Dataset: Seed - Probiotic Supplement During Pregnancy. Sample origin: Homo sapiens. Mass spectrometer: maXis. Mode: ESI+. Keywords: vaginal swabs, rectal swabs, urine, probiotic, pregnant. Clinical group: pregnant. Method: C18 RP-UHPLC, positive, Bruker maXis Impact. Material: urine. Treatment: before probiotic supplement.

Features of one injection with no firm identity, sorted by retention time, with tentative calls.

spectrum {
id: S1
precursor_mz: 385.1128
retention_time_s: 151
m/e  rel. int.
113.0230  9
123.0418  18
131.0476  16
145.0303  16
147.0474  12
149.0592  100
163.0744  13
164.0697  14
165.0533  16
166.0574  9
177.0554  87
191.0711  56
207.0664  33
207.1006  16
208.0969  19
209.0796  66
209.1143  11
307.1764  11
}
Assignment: Best ion formula, uncertain: C17H21O10+. This scan alone may not settle the call.
Peak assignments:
  113.0230 = C5H5O3+
  149.0592 = C9H9O2+
  163.0744 = C10H11O2+
  177.0554 = C10H9O3+
  191.0711 = C11H11O3+
  207.1006 = C12H15O3+

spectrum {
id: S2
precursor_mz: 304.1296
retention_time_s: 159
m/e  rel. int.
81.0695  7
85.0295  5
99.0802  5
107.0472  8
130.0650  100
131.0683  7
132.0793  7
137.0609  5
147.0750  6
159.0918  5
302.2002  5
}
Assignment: C15H18N3O4+; most likely C15H17N3O4 as [M+H]+. No structure assigned.
Peak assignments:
  81.0695 = C6H9+
  99.0802 = C6H11O+
  130.0650 = C9H8N+
  159.0918 = C10H11N2+
Structure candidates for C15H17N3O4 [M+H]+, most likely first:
  indol-3-ylacetylglutamine, NC(=O)CCC(NC(=O)Cc1c[nH]c2ccccc12)C(=O)O 15%
  none of these 85%

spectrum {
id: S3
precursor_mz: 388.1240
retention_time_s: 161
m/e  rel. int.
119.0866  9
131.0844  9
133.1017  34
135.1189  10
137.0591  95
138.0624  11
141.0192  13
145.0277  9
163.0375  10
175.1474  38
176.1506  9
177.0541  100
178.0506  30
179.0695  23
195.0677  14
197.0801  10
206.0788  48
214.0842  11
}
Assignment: Best ion formula, uncertain: C16H22NO10+.
Peak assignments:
  133.1017 = C10H13+
  137.0591 = C8H9O2+
  141.0192 = C6H5O4+
  145.0277 = C9H5O2+
  175.1474 = C13H19+
  177.0541 = C10H9O3+
  178.0506 = C9H8NO3+
  179.0695 = C10H11O3+
  195.0677 = C13H9NO+•
  197.0801 = C10H13O4+
  214.0842 = C10H14O5+•

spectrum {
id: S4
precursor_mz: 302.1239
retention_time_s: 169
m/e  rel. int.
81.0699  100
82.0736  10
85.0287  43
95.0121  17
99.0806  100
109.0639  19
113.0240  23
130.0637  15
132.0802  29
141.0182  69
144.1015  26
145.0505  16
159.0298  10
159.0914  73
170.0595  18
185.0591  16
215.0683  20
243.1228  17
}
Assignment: Best ion formula, uncertain: C13H20NO7+.
Peak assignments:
  81.0699 = C6H9+
  85.0287 = C4H5O2+
  95.0121 = C5H3O2+
  99.0806 = C6H11O+
  109.0639 = C7H9O+
  113.0240 = C5H5O3+
  141.0182 = C6H5O4+
  145.0505 = C6H9O4+
  159.0298 = C6H7O5+
  170.0595 = C11H8NO+
  185.0591 = C12H9O2+
  243.1228 = C12H19O5+

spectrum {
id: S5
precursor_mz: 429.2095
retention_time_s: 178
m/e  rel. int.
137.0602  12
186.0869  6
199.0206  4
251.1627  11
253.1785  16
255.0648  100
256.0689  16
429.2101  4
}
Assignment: Composition C19H34NaO9+; not identified further. Another ion of the same compound would help confirm this. Some main peaks are unassigned, so the spectrum may be mixed.

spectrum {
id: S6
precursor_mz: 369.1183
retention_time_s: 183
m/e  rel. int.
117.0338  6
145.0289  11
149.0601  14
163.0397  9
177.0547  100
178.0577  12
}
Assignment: Tentatively 3-O-Feruloylquinic acid, COc1cc(C=CC(=O)OC2CC(O)(C(=O)O)CC(O)C2O)ccc1O (C17H20O9, [M+H]+).
Peak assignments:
  117.0338 = C8H5O+
  145.0289 = C9H5O2+
  149.0601 = C9H9O2+
  163.0397 = C9H7O3+
  177.0547 = C10H9O3+
Structure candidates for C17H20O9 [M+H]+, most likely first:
  3-O-Feruloylquinic acid, COc1cc(C=CC(=O)OC2CC(O)(C(=O)O)CC(O)C2O)ccc1O 67%
  COc1ccc(C=CC(=O)OC2CC(O)(C(=O)O)CC(O)C2O)cc1O 8%
  4-Feruloylquinic acid, COc1cc(C=CC(=O)OC2C(O)CC(O)(C(=O)O)CC2O)ccc1O 4%
  none of these 21%

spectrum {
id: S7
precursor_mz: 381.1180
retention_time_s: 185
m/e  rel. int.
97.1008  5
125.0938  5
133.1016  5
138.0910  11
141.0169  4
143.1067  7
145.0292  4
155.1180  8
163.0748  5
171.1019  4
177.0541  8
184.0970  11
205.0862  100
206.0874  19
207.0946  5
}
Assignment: Best ion formula, uncertain: C18H21O9+. This scan alone may not settle the call.
Peak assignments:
  97.1008 = C7H13+
  133.1016 = C10H13+
  143.1067 = C8H15O2+
  145.0292 = C9H5O2+
  163.0748 = C10H11O2+
  171.1019 = C9H15O3+
  177.0541 = C10H9O3+
  205.0862 = C12H13O3+

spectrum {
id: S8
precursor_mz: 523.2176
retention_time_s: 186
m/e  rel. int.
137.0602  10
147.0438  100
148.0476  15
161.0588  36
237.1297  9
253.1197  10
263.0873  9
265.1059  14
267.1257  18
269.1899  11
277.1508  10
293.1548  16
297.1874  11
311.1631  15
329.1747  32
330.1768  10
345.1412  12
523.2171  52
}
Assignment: Fragments with one fitting formula: 137.0602 C8H9O2+. No formula scored well. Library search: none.

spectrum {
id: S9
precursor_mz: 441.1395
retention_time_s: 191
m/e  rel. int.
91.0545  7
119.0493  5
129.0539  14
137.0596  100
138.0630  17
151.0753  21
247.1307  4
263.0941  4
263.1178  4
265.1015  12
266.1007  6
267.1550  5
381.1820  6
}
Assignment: Fragments with one fitting formula: 91.0545 C7H7+. Candidate ion formulas, none certain: C17H27N2NaO8P+, score 0.30. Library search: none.

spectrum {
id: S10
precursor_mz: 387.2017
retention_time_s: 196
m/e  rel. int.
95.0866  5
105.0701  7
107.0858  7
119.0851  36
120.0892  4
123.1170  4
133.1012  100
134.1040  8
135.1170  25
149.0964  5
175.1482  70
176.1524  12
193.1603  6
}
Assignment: C19H31O8+; most likely C19H30O8 as [M+H]+. No structure assigned.
Peak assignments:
  105.0701 = C8H9+
  107.0858 = C8H11+
  119.0851 = C9H11+
  123.1170 = C9H15+
  133.1012 = C10H13+
  135.1170 = C10H15+
  149.0964 = C10H13O+
  175.1482 = C13H19+

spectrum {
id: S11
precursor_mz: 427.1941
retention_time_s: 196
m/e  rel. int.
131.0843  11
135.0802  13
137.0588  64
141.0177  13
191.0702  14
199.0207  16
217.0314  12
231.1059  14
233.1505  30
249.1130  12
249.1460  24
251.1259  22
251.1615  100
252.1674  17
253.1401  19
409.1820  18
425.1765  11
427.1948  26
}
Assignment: Best ion formula, uncertain: C19H32NaO9+.
Peak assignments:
  135.0802 = C9H11O+
  137.0588 = C8H9O2+
  141.0177 = C6H5O4+
  191.0702 = C11H11O3+
  199.0207 = C6H8NaO6+
  217.0314 = C6H10NaO7+
  233.1505 = C13H22NaO2+
  249.1460 = C13H22NaO3+
  251.1259 = C12H20NaO4+
  251.1615 = C13H24NaO3+
  253.1401 = C12H22NaO4+
  409.1820 = C19H30NaO8+
  427.1948 = C19H32NaO9+ (precursor)

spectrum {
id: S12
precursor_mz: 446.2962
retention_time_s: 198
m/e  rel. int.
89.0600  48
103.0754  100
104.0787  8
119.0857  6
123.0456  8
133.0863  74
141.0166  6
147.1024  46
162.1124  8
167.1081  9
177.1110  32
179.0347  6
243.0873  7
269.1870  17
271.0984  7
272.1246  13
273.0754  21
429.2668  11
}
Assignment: C19H44NO10+; most likely C19H40O10 as [M+NH4]+. No structure assigned.
Peak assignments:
  89.0600 = C4H9O2+
  103.0754 = C5H11O2+
  119.0857 = C9H11+
  133.0863 = C6H13O3+
  147.1024 = C7H15O3+
  162.1124 = C7H16NO3+
  179.0347 = C9H7O4+
  243.0873 = C11H15O6+
Structure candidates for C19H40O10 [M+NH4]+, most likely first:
  nonaethylene glycol monomethyl ether, COCCOCCOCCOCCOCCOCCOCCOCCOCCO 30%
  OCCOCCOCCCOCCOCCOCCOCCOCCOCCO (in silico) 5%
  none of these 65%

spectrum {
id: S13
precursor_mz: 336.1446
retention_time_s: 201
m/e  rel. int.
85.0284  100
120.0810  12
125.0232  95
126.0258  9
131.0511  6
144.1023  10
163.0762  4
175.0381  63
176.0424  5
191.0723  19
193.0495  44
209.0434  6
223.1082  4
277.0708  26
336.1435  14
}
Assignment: C17H22NO6+; most likely C17H21NO6 as [M+H]+. No structure assigned.
Peak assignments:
  85.0284 = C4H5O2+
  120.0810 = C8H10N+
  125.0232 = C6H5O3+
  144.1023 = C7H14NO2+
  163.0762 = C10H11O2+
  175.0381 = C10H7O3+
  191.0723 = C14H9N+•
  193.0495 = C10H9O4+
  277.0708 = C14H13O6+
  336.1435 = C17H22NO6+ (precursor)
Structure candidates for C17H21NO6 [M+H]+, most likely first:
  C[N+](C)(C)CC(CC(=O)[O-])OC(=O)c1ccc(Cc2ccco2)o1 (in silico) 17%
  C[N+](C)(C)CC(CC(=O)[O-])OC(=O)C=CC=CC(=O)c1ccco1 (in silico) 3%
  none of these 80%

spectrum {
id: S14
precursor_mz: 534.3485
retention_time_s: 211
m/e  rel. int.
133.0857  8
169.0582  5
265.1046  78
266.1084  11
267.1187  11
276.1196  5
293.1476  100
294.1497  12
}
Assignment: Best ion formula, uncertain: C23H52NO12+. This spectrum alone may not be enough to confirm it.

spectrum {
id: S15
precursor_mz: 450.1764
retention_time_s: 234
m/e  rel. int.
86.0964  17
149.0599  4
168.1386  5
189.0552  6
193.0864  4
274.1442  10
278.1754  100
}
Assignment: Composition C22H28NO9+; not identified further. This scan alone may not settle the call.
Peak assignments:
  86.0964 = C5H12N+
  149.0599 = C9H9O2+
  168.1386 = C10H18NO+
  189.0552 = C11H9O3+
  193.0864 = C11H13O3+
  274.1442 = C16H20NO3+
  278.1754 = C16H24NO3+
